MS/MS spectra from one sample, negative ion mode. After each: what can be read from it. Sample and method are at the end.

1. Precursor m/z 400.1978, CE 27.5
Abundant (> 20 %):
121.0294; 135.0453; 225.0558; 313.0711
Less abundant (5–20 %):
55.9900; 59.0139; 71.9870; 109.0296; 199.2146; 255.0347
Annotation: Ranked ion formulas (unconfirmed): C19H30NO8-, score 0.62. If C19H30NO8-: peaks explained: 135.0453 C8H7O2-, 121.0294 C7H5O2-, 109.0296 C6H5O2-, 59.0139 C2H3O2-.

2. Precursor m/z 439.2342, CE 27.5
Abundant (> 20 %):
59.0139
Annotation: Tentative composition C23H35O8-. Confidence 0.75.
Peak assignments: 59.0139 C2H3O2-

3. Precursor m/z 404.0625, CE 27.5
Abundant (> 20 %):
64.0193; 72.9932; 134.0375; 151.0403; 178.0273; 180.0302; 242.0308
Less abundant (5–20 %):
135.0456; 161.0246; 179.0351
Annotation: [M-H]- of C18H15NO10; a weak lead is O=C(C=Cc1ccc(O)c(O)c1)OC(Cc1cc(O)c(O)cc1[N+](=O)[O-])C(=O)O or something close to it. Class: Cinnamic acids and derivatives. Confidence 0.52.
Peak assignments: 64.0193 C4H2N-; 72.9932 C2HO3-; 134.0375 C8H6O2-•; 135.0456 C8H7O2-; 151.0403 C8H7O3-; 161.0246 C9H5O3-; 178.0273 C9H6O4-•; 179.0351 C9H7O4-; 180.0302 C8H6NO4-; 242.0308 C9H8NO7-
Structure candidates for C18H15NO10 [M-H]-, most likely first: O=C(C=Cc1ccc(O)c(O)c1)OC(Cc1cc(O)c(O)cc1[N+](=O)[O-])C(=O)O, p=28%; O=C(C=Cc1ccc(O)c(O)c1)OC(Cc1ccc(O)c(O)c1[N+](=O)[O-])C(=O)O (in silico), p=3%; not listed, p=69%

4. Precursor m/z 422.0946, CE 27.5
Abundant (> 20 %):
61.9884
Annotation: Ranked ion formulas (unconfirmed): C15H20NO13-, score 0.28.

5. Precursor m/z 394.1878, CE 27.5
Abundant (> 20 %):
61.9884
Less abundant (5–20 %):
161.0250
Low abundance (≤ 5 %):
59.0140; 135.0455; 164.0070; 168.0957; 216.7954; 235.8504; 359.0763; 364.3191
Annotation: Ranked ion formulas (unconfirmed): C20H28NO7-, score 0.43.

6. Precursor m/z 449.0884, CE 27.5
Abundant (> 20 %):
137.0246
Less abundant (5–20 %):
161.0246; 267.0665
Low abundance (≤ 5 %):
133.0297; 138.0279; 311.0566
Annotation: Ranked ion formulas (unconfirmed): C24H17O9-, score 0.84. If right, neutral C24H18O9, [M-H]-. If C24H17O9-: assigned ions: 267.0665 C16H11O4-, 161.0246 C9H5O3-, 137.0246 C7H5O3-.

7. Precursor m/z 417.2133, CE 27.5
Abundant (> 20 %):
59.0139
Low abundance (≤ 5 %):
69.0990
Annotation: Tentative composition C20H33O9-. Confidence 0.53.
Peak assignments: 59.0139 C2H3O2-

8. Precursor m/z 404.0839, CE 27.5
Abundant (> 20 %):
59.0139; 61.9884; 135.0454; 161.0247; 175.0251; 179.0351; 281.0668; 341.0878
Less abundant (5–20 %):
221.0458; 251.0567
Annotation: Ranked ion formulas (unconfirmed): C15H18NO12-, score 0.90. If C15H18NO12-: assigned ions: 281.0668 C13H13O7-, 251.0567 C12H11O6-, 221.0458 C11H9O5-, 179.0351 C9H7O4-, 175.0251 C6H7O6-, 161.0247 C9H5O3-, 135.0454 C8H7O2-, 59.0139 C2H3O2-.

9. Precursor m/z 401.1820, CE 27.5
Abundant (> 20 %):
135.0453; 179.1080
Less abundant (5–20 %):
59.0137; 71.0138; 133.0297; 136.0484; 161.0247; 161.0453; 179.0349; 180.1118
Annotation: [M+CH3COO]- of C17H26O7; a weak lead is 11-Dehydroxygrevilloside B, CCCCCc1cc(O)cc(OC2OC(CO)C(O)C(O)C2O)c1 or something close to it. Confidence 0.51.
Peak assignments: 59.0137 C2H3O2-; 71.0138 C3H3O2-; 133.0297 C8H5O2-; 135.0453 C8H7O2-; 161.0247 C9H5O3-; 161.0453 C6H9O5-; 179.0349 C9H7O4-; 179.1080 C11H15O2-
Structure candidates for C17H26O7 [M+CH3COO]-, most likely first: 11-Dehydroxygrevilloside B, CCCCCc1cc(O)cc(OC2OC(CO)C(O)C(O)C2O)c1, p=33%; not listed, p=67%

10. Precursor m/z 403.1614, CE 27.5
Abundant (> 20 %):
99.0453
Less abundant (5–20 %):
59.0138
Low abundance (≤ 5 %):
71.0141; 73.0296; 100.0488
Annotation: C18H27O10-; most likely C18H28O10 as [M-H]-. No structure assigned. Confidence 0.77.
Peak assignments: 59.0138 C2H3O2-; 73.0296 C3H5O2-; 99.0453 C5H7O2-

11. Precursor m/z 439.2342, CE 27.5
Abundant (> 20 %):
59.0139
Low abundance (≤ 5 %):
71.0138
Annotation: Low-mass fragments fit 59.0139 C2H3O2-. Ranked ion formulas (unconfirmed): C23H35O8-, score 0.85. If right, neutral C23H36O8, [M-H]-.

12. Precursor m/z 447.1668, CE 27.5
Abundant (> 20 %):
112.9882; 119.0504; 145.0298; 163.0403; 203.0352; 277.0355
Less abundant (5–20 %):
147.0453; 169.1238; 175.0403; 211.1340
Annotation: Tentative composition C23H27O9-. Confidence 0.61.
Peak assignments: 112.9882 C4HO4-; 119.0504 C8H7O-; 145.0298 C9H5O2-; 147.0453 C9H7O2-; 163.0403 C9H7O3-; 169.1238 C10H17O2-; 175.0403 C10H7O3-; 203.0352 C11H7O4-; 211.1340 C12H19O3-; 277.0355 C13H9O7-

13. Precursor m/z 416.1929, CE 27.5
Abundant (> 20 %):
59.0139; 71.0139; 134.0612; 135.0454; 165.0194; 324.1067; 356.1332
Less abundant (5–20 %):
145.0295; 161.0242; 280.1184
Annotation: Low-mass fragments fit 71.0139 C3H3O2-, 59.0139 C2H3O2-.

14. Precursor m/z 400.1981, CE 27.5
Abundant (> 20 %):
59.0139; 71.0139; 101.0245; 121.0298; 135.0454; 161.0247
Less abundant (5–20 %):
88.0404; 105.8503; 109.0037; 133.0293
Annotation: Tentative composition C19H30NO8-. Confidence 0.73.
Peak assignments: 59.0139 C2H3O2-; 71.0139 C3H3O2-; 88.0404 C3H6NO2-; 101.0245 C4H5O3-; 121.0298 C7H5O2-; 133.0293 C8H5O2-; 135.0454 C8H7O2-; 161.0247 C9H5O3-

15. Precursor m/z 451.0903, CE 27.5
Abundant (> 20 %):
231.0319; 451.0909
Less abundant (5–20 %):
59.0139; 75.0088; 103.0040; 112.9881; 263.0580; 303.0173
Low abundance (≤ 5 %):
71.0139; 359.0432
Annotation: Low-mass fragments fit 103.0040 C3H3O4-, 75.0088 C2H3O3-, 71.0139 C3H3O2-, 59.0139 C2H3O2-.

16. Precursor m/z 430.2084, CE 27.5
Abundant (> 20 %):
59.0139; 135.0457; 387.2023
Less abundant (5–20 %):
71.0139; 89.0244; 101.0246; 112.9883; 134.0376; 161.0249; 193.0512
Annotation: Tentative composition C20H32NO9-. Confidence 0.67.
Peak assignments: 59.0139 C2H3O2-; 71.0139 C3H3O2-; 89.0244 C3H5O3-; 101.0246 C4H5O3-; 112.9883 C4HO4-; 134.0376 C8H6O2-•; 135.0457 C8H7O2-; 161.0249 C9H5O3-; 193.0512 C10H9O4-; 387.2023 C19H31O8- (HNCO lost)

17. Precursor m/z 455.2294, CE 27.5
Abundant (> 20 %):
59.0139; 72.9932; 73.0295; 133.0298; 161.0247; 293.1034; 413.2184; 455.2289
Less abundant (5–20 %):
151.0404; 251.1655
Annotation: Losses from the precursor: C2H2O to 413.2184. Ranked ion formulas (unconfirmed): C23H35O9-, score 0.68. If right, neutral C23H36O9, [M-H]-. If C23H35O9-: fragments: 413.2184 C21H33O8-, 293.1034 C15H17O6-, 251.1655 C15H23O3-, 161.0247 C9H5O3-, 151.0404 C8H7O3-, 133.0298 C8H5O2-, 73.0295 C3H5O2-, 72.9932 C2HO3-, 59.0139 C2H3O2-.

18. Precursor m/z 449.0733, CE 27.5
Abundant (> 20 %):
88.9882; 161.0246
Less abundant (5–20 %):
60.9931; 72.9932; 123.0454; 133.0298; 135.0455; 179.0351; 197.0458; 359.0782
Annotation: Ranked ion formulas (unconfirmed): C20H17O12-, score 0.69; C21H13N4O8-, score 0.16. If right, neutral C20H18O12, [M-H]-. If C20H17O12-: peaks explained: 359.0782 C18H15O8-, 197.0458 C9H9O5-, 179.0351 C9H7O4-, 161.0246 C9H5O3-, 135.0455 C8H7O2-, 133.0298 C8H5O2-, 123.0454 C7H7O2-, 88.9882 C2HO4-, 72.9932 C2HO3-, 60.9931 CHO3-.

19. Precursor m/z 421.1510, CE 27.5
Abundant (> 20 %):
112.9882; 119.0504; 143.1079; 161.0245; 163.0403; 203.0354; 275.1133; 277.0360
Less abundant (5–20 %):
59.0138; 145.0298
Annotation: Tentative composition C21H25O9-. Confidence 0.51.
Peak assignments: 59.0138 C2H3O2-; 112.9882 C4HO4-; 119.0504 C8H7O-; 143.1079 C8H15O2-; 145.0298 C9H5O2-; 161.0245 C9H5O3-; 163.0403 C9H7O3-; 203.0354 C11H7O4-; 275.1133 C12H19O7-; 277.0360 C13H9O7-

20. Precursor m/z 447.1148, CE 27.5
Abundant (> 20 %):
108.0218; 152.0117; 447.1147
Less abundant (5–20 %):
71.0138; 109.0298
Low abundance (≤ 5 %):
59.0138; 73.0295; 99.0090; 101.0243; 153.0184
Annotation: [M-H]- of C18H24O13; a weak lead is O=C(O)c1cc(OC2OC(CO)C(O)C(O)C2OC2OCC(O)(CO)C2O)ccc1O or something close to it. Class: Organooxygen compounds. Confidence 0.64.
Peak assignments: 71.0138 C3H3O2-; 108.0218 C6H4O2-•; 109.0298 C6H5O2-; 152.0117 C7H4O4-•; 447.1147 precursor
Structure candidates for C18H24O13 [M-H]-, most likely first: O=C(O)c1cc(OC2OC(CO)C(O)C(O)C2OC2OCC(O)(CO)C2O)ccc1O, p=64%; not listed, p=36%

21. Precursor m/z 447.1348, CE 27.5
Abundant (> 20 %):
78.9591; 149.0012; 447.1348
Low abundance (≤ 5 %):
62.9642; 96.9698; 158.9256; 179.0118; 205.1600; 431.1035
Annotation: Tentative composition C19H29O8P2-. Confidence 0.57.
Peak assignments: 78.9591 O3P-; 96.9698 H2O4P-; 149.0012 C4H6O4P-; 179.0118 C5H8O5P-; 431.1035 C18H25O8P2- (CH4 lost); 447.1348 precursor
Structure candidates for C19H30O8P2 [M-H]-, most likely first: CC(C)(C)c1ccc(OP2(=O)OCC3(COP(=O)(O)OC3)CO2)c(C(C)(C)C)c1, p=47%; not listed, p=53%

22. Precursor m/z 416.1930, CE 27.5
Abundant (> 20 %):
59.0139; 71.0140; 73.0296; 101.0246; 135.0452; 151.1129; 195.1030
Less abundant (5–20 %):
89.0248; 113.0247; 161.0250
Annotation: Tentative composition C19H30NO9-. Confidence 0.77.
Peak assignments: 59.0139 C2H3O2-; 71.0140 C3H3O2-; 73.0296 C3H5O2-; 89.0248 C3H5O3-; 101.0246 C4H5O3-; 113.0247 C5H5O3-; 135.0452 C8H7O2-; 151.1129 C10H15O-; 161.0250 C9H5O3-; 195.1030 C11H15O3-

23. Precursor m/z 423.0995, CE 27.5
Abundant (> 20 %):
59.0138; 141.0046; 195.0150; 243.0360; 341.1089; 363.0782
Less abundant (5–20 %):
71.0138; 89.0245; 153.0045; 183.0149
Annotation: Losses from the precursor: C2H4O2 to 363.0782, C6H12O6 to 243.0360. Low-mass fragments fit 89.0245 C3H5O3-, 71.0138 C3H3O2-, 59.0138 C2H3O2-. Commonly read as 89.0245 (lactate), though other structures fit.

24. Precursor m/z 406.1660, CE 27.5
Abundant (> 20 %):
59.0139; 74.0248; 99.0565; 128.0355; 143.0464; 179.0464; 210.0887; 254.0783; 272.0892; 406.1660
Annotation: [M-H]- of C16H29N3O7S; a weak lead is CCCCCC(O)SCC(NC(=O)CCC(N)C(=O)O)C(=O)NCC(=O)O or something close to it. Confidence 0.52.
Peak assignments: 59.0139 C2H3O2-; 74.0248 C2H4NO2-; 99.0565 C4H7N2O-; 128.0355 C5H6NO3-; 143.0464 C5H7N2O3-; 179.0464 C8H7N2O3-; 210.0887 C9H12N3O3-; 254.0783 C10H12N3O5-; 272.0892 C10H14N3O6-; 406.1660 precursor

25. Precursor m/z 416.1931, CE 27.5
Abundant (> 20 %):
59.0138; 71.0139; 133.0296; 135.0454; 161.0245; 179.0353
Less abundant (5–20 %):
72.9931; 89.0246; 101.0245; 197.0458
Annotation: Ranked ion formulas (unconfirmed): C19H30NO9-, score 0.83. If C19H30NO9-: fragment formulas: 197.0458 C9H9O5-, 179.0353 C9H7O4-, 161.0245 C9H5O3-, 135.0454 C8H7O2-, 133.0296 C8H5O2-, 101.0245 C4H5O3-, 89.0246 C3H5O3-, 72.9931 C2HO3-, 71.0139 C3H3O2-, 59.0138 C2H3O2-.

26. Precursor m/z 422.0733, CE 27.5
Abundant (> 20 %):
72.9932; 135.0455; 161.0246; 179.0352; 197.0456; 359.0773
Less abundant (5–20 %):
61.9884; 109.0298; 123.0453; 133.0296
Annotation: Low-mass fragments fit 123.0453 C7H7O2-, 109.0298 C6H5O2-, 72.9932 C2HO3-.

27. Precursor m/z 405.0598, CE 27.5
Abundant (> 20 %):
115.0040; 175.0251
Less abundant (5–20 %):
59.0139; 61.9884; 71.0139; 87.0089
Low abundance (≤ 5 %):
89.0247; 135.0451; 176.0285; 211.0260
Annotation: Low-mass fragments fit 115.0040 C4H3O4-, 87.0089 C3H3O3-, 71.0139 C3H3O2-, 59.0139 C2H3O2-.

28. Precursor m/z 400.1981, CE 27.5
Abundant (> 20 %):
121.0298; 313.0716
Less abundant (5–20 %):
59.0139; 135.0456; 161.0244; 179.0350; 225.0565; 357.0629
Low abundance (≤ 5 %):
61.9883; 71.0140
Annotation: Ranked ion formulas (unconfirmed): C19H30NO8-, score 0.70. If C19H30NO8-: assigned ions: 179.0350 C9H7O4-, 161.0244 C9H5O3-, 135.0456 C8H7O2-, 121.0298 C7H5O2-, 71.0140 C3H3O2-, 59.0139 C2H3O2-.

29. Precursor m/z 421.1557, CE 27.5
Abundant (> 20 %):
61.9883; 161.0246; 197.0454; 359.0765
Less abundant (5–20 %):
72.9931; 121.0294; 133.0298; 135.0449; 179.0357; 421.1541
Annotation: Low-mass fragments fit 72.9931 C2HO3-.

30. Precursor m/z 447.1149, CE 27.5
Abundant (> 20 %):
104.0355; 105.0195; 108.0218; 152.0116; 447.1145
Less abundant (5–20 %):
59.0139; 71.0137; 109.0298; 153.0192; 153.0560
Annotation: [M-H]- of C18H24O13; a weak lead is O=C(O)c1cc(OC2OC(CO)C(O)C(O)C2OC2OCC(O)(CO)C2O)ccc1O or something close to it. Confidence 0.59.
Peak assignments: 59.0139 C2H3O2-; 71.0137 C3H3O2-; 105.0195 C3H5O4-; 108.0218 C6H4O2-•; 109.0298 C6H5O2-; 152.0116 C7H4O4-•; 153.0192 C7H5O4-; 153.0560 C8H9O3-; 447.1145 precursor
Structure candidates for C18H24O13 [M-H]-, most likely first: O=C(O)c1cc(OC2OC(CO)C(O)C(O)C2OC2OCC(O)(CO)C2O)ccc1O, p=59%; not listed, p=41%
